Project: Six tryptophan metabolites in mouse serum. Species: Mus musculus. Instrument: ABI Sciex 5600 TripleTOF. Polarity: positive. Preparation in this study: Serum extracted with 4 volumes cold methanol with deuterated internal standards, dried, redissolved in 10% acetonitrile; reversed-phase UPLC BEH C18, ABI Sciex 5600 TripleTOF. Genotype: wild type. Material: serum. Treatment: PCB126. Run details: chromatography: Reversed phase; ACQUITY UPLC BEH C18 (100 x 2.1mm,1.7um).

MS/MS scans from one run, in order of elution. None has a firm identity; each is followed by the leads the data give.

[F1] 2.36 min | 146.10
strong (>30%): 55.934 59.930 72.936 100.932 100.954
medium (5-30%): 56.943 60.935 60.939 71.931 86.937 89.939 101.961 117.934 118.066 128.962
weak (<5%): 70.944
Reads as inorganic or metal-containing ion.

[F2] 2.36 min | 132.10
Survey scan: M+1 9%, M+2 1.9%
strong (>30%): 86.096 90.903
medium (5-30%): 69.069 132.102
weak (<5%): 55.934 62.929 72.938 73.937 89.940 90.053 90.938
No annotation.

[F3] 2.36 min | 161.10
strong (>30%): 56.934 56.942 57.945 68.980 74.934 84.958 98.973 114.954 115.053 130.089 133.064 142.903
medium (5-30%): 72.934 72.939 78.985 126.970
Reads as inorganic or metal-containing ion. This scan alone may not settle the call.

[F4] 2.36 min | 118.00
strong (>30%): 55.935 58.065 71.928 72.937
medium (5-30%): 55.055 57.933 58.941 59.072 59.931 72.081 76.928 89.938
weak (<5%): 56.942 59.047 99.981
Reads as inorganic or metal-containing ion.

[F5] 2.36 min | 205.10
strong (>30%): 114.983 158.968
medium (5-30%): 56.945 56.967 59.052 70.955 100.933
Reads as inorganic or metal-containing ion. This scan alone may not settle the call.

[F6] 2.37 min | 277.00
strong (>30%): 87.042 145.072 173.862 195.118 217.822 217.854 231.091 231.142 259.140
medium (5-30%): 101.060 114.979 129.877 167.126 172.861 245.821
Reads as inorganic or metal-containing ion. This scan alone may not settle the call.

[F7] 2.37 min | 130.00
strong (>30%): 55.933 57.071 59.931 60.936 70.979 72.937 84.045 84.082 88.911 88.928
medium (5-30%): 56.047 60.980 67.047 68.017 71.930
Reads as inorganic or metal-containing ion.

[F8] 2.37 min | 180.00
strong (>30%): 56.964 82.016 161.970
Reads as inorganic or metal-containing ion. This scan alone may not settle the call.
